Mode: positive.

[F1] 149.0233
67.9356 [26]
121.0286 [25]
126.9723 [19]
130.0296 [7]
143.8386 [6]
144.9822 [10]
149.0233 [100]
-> Composition C8H5O3+; not identified further. This scan alone may not settle the call. Retention 7.6 min.

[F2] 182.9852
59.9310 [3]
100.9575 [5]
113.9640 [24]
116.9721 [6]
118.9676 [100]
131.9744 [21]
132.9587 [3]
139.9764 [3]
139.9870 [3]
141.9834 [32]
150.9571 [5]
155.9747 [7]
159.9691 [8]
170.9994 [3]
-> Likely inorganic or metal-containing ion. Estimated probability 0.80. Retention 7.6 min.

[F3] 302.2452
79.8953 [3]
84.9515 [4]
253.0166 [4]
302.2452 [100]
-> Composition C18H33NNaO+; not identified further. Another ion of the same compound would help confirm this. Retention 7.3 min.

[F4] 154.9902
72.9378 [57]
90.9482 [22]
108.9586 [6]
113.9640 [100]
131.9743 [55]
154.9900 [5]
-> Likely inorganic or metal-containing ion. Estimated probability 0.80. Retention 7.2 min.

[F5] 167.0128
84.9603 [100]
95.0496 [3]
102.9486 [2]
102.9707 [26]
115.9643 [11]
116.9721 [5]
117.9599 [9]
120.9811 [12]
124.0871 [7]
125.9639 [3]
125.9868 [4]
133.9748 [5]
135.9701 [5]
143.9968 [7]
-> Likely inorganic or metal-containing ion. Estimated probability 0.80. Retention 7.2 min.

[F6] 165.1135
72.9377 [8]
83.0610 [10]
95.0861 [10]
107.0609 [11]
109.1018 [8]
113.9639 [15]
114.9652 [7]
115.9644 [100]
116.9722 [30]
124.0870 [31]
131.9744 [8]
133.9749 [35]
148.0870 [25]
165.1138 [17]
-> Tentative composition C8H13N4+. Much of the strong signal is not assigned to this ion. Retention 7.8 min.

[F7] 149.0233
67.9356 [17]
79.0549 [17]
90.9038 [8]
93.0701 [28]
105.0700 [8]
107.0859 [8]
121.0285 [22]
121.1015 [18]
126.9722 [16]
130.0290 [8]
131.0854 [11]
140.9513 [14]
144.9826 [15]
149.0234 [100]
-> Tentative composition C8H5O3+. Retention 7.1 min.

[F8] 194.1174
58.0659 [15] C3H8N+ (loss of C8H8O2)
69.9011 [2]
70.9423 [2]
111.9687 [11]
111.9757 [2]
112.9668 [6]
129.9792 [6]
130.9774 [3]
135.0441 [67] C8H7O2+ (loss of C3H9N)
194.1175 [100] C11H16NO2+ precursor
-> Composition C11H16NO2+; not identified further. This scan alone may not settle the call. Estimated probability 0.97. Retention 7.6 min.
Candidates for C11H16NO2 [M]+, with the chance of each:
  (4-carboxyphenyl)methyl-trimethylazanium, C[N+](C)(C)Cc1ccc(C(=O)O)cc1 0.47
  not listed 0.53

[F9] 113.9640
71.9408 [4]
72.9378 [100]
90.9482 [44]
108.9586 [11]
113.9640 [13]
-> Reads as iron adduct ion (FeC2H4NO+). Estimated probability 0.97. Retention 7.7 min.

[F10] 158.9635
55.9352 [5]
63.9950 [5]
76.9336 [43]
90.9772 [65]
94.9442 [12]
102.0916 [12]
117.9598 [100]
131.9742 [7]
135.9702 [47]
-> Likely inorganic or metal-containing ion. Estimated probability 0.80. Retention 7.8 min.

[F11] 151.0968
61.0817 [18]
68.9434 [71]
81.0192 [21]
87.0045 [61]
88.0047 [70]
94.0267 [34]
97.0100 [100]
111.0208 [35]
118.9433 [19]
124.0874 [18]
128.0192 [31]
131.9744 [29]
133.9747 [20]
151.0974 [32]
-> Composition C6H15O4+; not identified further. This scan alone may not settle the call. Much of the strong signal is not assigned to this ion. Retention 7.2 min.

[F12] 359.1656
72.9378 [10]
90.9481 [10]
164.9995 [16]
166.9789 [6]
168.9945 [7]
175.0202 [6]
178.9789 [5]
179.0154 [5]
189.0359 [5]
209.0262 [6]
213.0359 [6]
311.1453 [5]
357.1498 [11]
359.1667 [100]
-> Reads as iron adduct ion (FeC17H34NOCl+). Estimated probability 0.74. Retention 7.8 min.

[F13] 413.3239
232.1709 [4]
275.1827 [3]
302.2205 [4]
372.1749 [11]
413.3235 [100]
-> Composition C22H46NaO5+; not identified further. Another ion of the same compound would help confirm this. Retention 7.8 min.

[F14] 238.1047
81.0189 [4] CH5O4+ (loss of C9H12NNa)
81.0707 [3]
91.9055 [3]
97.0848 [3]
139.0433 [3]
150.0891 [15] C7H13NNaO+ (loss of C3H4O3)
152.9288 [4]
161.8211 [3]
192.0994 [100] C9H15NNaO2+ (loss of CH2O2)
193.1028 [5]
206.7730 [3]
210.1102 [55] C9H17NNaO3+ (loss of CO)
238.1040 [7] C10H17NNaO4+ precursor
-> Tentative composition C10H17NNaO4+. Estimated probability 0.53. Retention 7.1 min.

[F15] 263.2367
67.0549 [29] C5H7+ (loss of C13H24O)
81.0705 [60] C6H9+ (loss of C12H22O)
93.0704 [17] C7H9+ (loss of C11H22O)
95.0860 [59] C7H11+ (loss of C11H20O)
107.0859 [17] C8H11+ (loss of C10H20O)
109.1015 [41] C8H13+ (loss of C10H18O)
121.1014 [21] C9H13+ (loss of C9H18O)
123.1170 [20] C9H15+ (loss of C9H16O)
133.1012 [22] C10H13+ (loss of C8H18O)
135.1169 [16] C10H15+ (loss of C8H16O)
147.1168 [20] C11H15+ (loss of C7H16O)
161.1325 [17] C12H17+ (loss of C6H14O)
245.2263 [57] C18H29+ (loss of H2O)
263.2368 [100] C18H31O+ precursor
-> Composition C18H31O+; not identified further. Class: Fatty Acyls. Estimated probability 1.00. Retention 7.9 min.

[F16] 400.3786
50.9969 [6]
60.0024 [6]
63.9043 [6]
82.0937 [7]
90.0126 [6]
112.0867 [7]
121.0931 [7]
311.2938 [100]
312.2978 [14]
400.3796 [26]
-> Composition C24H50NO3+; not identified further. Retention 7.7 min.

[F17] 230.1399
84.9605 [6]
148.0870 [18] C8H10N3+ (loss of C4H6N2)
230.1402 [100] C12H16N5+ precursor
-> Tentative composition C12H16N5+. This scan alone may not settle the call. Estimated probability 0.71. Retention 7.4 min.

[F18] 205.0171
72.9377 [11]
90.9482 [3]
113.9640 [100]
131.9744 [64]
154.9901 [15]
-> Likely inorganic or metal-containing ion. Estimated probability 0.80. Retention 7.3 min.

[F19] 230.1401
74.0924 [3]
114.9610 [3]
124.0869 [7] C6H10N3+ (loss of C6H6N2)
148.0870 [14] C8H10N3+ (loss of C4H6N2)
149.0822 [4] C7H9N4+ (loss of C5H7N)
230.1400 [100] C12H16N5+ precursor
-> Tentative composition C12H16N5+. Estimated probability 0.84. Retention 7.9 min.

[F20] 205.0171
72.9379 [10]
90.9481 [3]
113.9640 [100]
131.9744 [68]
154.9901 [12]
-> Likely inorganic or metal-containing ion. Estimated probability 0.80. Retention 8.0 min.

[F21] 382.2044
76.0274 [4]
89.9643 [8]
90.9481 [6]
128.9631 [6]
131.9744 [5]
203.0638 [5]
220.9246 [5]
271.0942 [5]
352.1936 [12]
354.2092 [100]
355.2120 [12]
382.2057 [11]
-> Mass differences fit CO to 354.2092, CH2O to 352.1936. Retention 7.8 min.

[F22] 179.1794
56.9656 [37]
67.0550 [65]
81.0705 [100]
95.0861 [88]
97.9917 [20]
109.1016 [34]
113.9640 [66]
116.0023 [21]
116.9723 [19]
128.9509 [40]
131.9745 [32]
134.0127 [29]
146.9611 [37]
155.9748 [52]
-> Composition C13H23+; not identified further. Much of the strong signal is not assigned to this ion. Retention 7.4 min.

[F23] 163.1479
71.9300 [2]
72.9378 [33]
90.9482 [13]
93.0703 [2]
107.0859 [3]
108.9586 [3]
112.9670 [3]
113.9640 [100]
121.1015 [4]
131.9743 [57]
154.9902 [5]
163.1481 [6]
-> Composition C12H19+; not identified further. This scan alone may not settle the call. Much of the strong signal is not assigned to this ion. Retention 7.3 min.

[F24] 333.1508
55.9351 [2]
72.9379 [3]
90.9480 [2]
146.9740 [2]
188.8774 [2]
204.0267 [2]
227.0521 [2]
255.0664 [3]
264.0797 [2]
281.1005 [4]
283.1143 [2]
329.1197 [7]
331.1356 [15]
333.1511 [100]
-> Reads as iron adduct ion (FeC18H29O2+). Estimated probability 0.57. Retention 7.5 min.

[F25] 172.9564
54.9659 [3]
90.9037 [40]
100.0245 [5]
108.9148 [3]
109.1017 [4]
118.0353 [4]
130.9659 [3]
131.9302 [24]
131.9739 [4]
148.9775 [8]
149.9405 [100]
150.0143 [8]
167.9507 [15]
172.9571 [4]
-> Likely inorganic or metal-containing ion. Estimated probability 0.80. Retention 7.2 min.

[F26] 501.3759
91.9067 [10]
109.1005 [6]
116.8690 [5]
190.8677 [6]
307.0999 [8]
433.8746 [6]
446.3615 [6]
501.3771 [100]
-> Tentative composition C26H54NaO7+. Another ion of the same compound would help confirm this. Retention 7.8 min.

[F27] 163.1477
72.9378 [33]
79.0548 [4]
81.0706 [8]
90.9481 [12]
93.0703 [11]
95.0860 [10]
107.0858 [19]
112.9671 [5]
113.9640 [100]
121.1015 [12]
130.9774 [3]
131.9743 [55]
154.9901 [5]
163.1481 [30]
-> Composition C12H19+; not identified further. This scan alone may not settle the call. Much of the strong signal is not assigned to this ion. Retention 7.9 min.

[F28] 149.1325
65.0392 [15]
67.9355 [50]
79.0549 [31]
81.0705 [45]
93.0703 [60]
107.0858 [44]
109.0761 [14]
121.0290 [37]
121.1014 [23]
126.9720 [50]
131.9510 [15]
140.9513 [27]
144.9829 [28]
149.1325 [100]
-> Composition C11H17+; not identified further. Retention 7.4 min.

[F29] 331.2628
67.0549 [12] C5H7+
81.0705 [24] C6H9+
93.0705 [12] C7H9+
95.0860 [23] C7H11+
107.0860 [11] C8H11+
109.1017 [13] C8H13+
119.0858 [14] C9H11+
121.1014 [18] C9H13+
133.1014 [16] C10H13+ (loss of C12H22O2)
135.1169 [15] C10H15+ (loss of C12H20O2)
147.1167 [12] C11H15+ (loss of C11H20O2)
161.1325 [16] C12H17+ (loss of C10H18O2)
175.1479 [15] C13H19+ (loss of C9H16O2)
331.2630 [100] C22H35O2+ precursor
-> Tentatively the lipid FA 22:4;O (C22H36O3, [M+H-H2O]+). Estimated probability 0.84. Retention 7.9 min.

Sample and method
Species: Rattus norvegicus
Mass spectrometer: Q Exactive
Study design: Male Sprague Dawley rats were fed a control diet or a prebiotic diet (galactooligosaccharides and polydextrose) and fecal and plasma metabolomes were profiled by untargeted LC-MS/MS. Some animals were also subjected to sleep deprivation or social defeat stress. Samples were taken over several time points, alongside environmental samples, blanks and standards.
This injection: extract: methanol-water methanol-water (4:1); latitude and longitude as deposited: 42.06 N, 87.67 W; time: time point 4; strain: Sprague Dawley; material: blood plasma; sleep: ad libitum; method: C18 reverse phase, positive mode, Q Exactive; treatment: control diet
Study: ONR Primary - Stool and Plasma
Tags: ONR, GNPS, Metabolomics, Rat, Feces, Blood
